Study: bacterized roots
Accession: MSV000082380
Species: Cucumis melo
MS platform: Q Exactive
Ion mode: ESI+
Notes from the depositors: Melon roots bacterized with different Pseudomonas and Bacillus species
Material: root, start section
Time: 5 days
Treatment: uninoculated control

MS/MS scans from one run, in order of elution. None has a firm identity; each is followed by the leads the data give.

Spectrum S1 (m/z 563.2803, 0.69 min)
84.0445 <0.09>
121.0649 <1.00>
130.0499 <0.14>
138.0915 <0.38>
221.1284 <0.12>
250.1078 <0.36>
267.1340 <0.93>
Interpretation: Low-mass fragments fit 138.0915 C8H12NO+, 130.0499 C5H8NO3+, 121.0649 C8H9O+, 84.0445 C4H6NO+. Ranked ion formulas (unconfirmed): C25H43N2O12+, score 0.19.

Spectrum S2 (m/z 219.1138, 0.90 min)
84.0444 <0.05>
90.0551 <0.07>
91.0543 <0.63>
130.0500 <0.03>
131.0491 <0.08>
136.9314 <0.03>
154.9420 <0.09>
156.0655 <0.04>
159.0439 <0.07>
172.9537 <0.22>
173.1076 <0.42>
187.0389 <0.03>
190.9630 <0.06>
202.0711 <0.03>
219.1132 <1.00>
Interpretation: Tentative composition C12H15N2O2+. A better scan would help confirm this. (p = 0.66).
Assigned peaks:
84.0444: C4H6NO+
90.0551: C3H8NO2+
91.0543: C7H7+
131.0491: C9H7O+ loss of C3H8N2O
159.0439: C10H7O2+ loss of C2H8N2
173.1076: C11H13N2+ loss of CH2O2
219.1132: C12H15N2O2+ precursor

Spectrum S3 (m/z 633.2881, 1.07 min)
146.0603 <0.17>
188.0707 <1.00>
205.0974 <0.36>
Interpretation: Ranked ion formulas (unconfirmed): C28H45N2O14+, score 0.35.

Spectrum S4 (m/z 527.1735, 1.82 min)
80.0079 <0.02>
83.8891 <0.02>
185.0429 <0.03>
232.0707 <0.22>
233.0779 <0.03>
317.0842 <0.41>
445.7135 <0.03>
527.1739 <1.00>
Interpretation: [M+Na]+ of C22H32O13; a weak lead is COc1cc(C=CCO)cc(OC)c1OC1OC(CO)C(O)C(O)C1OC1OCC(O)(CO)C1O or something close to it. (p = 0.51).
Candidates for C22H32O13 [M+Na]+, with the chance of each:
COc1cc(C=CCO)cc(OC)c1OC1OC(CO)C(O)C(O)C1OC1OCC(O)(CO)C1O: 0.19
Tinosinen, COc1cc(C=CCO)cc(OC)c1OC1OC(CO)C(O)C(OC2OCC(O)(CO)C2O)C1O: 0.16
COc1cc(C=CCO)cc(OC)c1OC1OC(CO)C(O)C(OC2OCC(O)(OC)C2O)C1O: 0.04
something else: 0.61
Assigned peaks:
185.0429: C6H10NaO5+
232.0707: C11H13NaO4+•
233.0779: C11H14NaO4+
317.0842: C11H18NaO9+
527.1739: C22H32NaO13+ precursor

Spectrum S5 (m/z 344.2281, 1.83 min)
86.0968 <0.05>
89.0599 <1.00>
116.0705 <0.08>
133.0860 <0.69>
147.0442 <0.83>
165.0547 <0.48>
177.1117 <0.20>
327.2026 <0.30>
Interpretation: [M+NH4]+ of C14H30O8, probably heptaethylene glycol, OCCOCCOCCOCCOCCOCCOCCO. (p = 0.85).
Candidates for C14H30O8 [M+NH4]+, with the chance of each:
heptaethylene glycol, OCCOCCOCCOCCOCCOCCOCCO: 0.85
something else: 0.15
Assigned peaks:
89.0599: C4H9O2+ from *CCOCCO
133.0860: C6H13O3+ from *CCOCCOCCO
147.0442: C9H7O2+
165.0547: C9H9O3+
177.1117: C8H17O4+ from *CCOCCOCCOCCO
327.2026: C14H31O8+ loss of NH3

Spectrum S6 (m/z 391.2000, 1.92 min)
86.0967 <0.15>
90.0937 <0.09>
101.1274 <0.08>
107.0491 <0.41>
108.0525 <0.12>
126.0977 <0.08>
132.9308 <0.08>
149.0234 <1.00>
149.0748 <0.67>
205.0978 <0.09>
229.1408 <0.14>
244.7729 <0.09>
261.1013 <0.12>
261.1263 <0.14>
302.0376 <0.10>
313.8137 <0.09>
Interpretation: Low-mass fragments fit 107.0491 C7H7O+, 86.0967 C5H12N+.

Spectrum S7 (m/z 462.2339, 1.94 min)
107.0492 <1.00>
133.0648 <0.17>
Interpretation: Tentative composition C21H36NO10+. A better scan would help confirm this. (p = 0.80).
Assigned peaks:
107.0492: C7H7O+
133.0648: C9H9O+

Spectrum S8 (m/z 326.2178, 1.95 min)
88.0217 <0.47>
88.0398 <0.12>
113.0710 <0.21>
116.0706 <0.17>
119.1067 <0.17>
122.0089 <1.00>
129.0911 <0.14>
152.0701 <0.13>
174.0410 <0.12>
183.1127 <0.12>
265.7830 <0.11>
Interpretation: Tentative composition C14H32NO7+. This ion alone may not settle the call. (p = 0.64).
Assigned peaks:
88.0398: C3H6NO2+
116.0706: C5H10NO2+
119.1067: C6H15O2+
122.0089: C2H4NO5+
129.0911: C7H13O2+
152.0701: C8H10NO2+

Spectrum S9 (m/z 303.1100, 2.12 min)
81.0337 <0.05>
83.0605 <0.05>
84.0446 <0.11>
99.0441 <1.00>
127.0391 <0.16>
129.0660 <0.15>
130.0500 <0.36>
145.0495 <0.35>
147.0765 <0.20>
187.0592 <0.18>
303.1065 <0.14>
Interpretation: Low-mass fragments fit 147.0765 C5H11N2O3+, 130.0500 C5H8NO3+, 129.0660 C5H9N2O2+, 127.0391 C6H7O3+, 99.0441 C5H7O2+, 84.0446 C4H6NO+. Ranked ion formulas (unconfirmed): C14H15N4O4+, score 0.21.

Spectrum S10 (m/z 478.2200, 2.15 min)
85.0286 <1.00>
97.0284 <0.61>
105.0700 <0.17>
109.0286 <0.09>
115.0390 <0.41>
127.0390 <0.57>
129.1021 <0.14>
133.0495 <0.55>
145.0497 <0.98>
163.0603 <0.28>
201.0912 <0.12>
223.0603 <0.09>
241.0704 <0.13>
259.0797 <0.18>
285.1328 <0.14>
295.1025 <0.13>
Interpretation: Low-mass fragments fit 163.0603 C6H11O5+, 145.0497 C6H9O4+, 129.1021 C6H13N2O+, 127.0390 C6H7O3+, 115.0390 C5H7O3+, 109.0286 C6H5O2+, 105.0700 C8H9+, 97.0284 C5H5O2+, 85.0286 C4H5O2+. Ranked ion formulas (unconfirmed): C23H32N3O8+, score 0.09.

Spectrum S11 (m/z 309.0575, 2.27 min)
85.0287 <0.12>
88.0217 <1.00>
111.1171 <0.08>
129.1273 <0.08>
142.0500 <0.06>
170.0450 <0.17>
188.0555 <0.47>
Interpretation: Ranked ion formulas (unconfirmed): C10H17N2O5S2+, score 0.62. The first would be C10H16N2O5S2 as [M+H]+. Assuming C10H17N2O5S2+: assigned ions: 170.0450 C7H8NO4+, 142.0500 C6H8NO3+, 129.1273 C8H17O+, 111.1171 C8H15+, 88.0217 C3H6NS+, 85.0287 C4H5O2+.

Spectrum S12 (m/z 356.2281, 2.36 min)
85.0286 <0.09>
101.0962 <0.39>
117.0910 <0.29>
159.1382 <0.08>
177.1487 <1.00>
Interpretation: Likely formula C15H30O8 ([M+NH4]+, ion C15H34NO8+). (p = 0.72).
Assigned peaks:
85.0286: C4H5O2+
101.0962: C6H13O+
117.0910: C6H13O2+
159.1382: C9H19O2+
177.1487: C9H21O3+

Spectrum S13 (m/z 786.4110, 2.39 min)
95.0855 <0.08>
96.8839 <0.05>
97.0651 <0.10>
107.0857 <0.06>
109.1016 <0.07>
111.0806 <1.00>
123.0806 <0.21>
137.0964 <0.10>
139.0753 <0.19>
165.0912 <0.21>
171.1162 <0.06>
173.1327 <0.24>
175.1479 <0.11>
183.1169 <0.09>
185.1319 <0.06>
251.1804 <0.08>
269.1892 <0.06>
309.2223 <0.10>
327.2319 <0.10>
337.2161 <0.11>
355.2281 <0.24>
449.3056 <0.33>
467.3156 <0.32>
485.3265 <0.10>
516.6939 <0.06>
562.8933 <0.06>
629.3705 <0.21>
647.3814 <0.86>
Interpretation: Low-mass fragments fit 173.1327 C13H17+, 137.0964 C9H13O+, 123.0806 C8H11O+, 111.0806 C7H11O+, 109.1016 C8H13+, 107.0857 C8H11+, 97.0651 C6H9O+, 95.0855 C7H11+.

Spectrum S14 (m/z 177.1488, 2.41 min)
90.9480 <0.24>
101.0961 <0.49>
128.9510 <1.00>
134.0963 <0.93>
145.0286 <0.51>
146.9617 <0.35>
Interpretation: Low-mass fragments fit 101.0961 C6H13O+.

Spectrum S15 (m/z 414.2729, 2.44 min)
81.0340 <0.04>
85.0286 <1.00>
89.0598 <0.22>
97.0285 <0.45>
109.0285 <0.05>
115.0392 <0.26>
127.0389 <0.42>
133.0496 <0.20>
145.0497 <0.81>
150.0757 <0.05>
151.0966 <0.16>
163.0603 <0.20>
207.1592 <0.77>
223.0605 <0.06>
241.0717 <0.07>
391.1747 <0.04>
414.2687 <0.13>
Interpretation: Low-mass fragments fit 163.0603 C6H11O5+, 151.0966 C6H15O4+, 145.0497 C6H9O4+, 127.0389 C6H7O3+, 115.0392 C5H7O3+, 109.0285 C6H5O2+, 97.0285 C5H5O2+, 89.0598 C4H9O2+, 85.0286 C4H5O2+.

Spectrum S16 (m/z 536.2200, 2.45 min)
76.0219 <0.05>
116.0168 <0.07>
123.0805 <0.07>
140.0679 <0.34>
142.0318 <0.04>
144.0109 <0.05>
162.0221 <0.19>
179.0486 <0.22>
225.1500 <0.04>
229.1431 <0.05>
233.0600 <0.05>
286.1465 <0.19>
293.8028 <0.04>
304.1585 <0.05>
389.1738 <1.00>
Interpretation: Low-mass fragments fit 123.0805 C8H11O+. Ranked ion formulas (unconfirmed): C27H35N3NaO5S+, score 0.13.

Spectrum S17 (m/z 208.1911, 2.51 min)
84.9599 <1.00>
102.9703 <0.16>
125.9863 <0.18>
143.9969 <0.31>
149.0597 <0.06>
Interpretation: Tentative composition C10H26NO3+. This spectrum alone may not be enough to confirm it. Some main peaks are unassigned, so the spectrum may be mixed.

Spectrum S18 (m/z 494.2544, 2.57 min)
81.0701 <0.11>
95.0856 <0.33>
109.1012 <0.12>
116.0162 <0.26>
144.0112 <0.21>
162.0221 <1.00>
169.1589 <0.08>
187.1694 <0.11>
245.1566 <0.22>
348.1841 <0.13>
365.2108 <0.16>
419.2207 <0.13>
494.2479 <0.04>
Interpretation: Precursor loses C2H5NO2 to 419.2207, C5H7NO3 to 365.2108. Low-mass fragments fit 169.1589 C11H21O+, 109.1012 C8H13+, 95.0856 C7H11+, 81.0701 C6H9+.

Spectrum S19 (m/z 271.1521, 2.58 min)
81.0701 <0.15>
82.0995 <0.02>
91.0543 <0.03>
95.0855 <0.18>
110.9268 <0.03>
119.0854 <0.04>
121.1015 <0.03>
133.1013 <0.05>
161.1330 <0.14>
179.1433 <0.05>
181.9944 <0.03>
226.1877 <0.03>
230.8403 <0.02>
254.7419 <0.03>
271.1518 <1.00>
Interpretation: Ranked ion formulas (unconfirmed): C18H23S+, score 0.50. Assuming C18H23S+: fragment formulas: 161.1330 C12H17+, 133.1013 C10H13+, 119.0854 C9H11+, 95.0855 C7H11+, 91.0543 C7H7+, 81.0701 C6H9+.
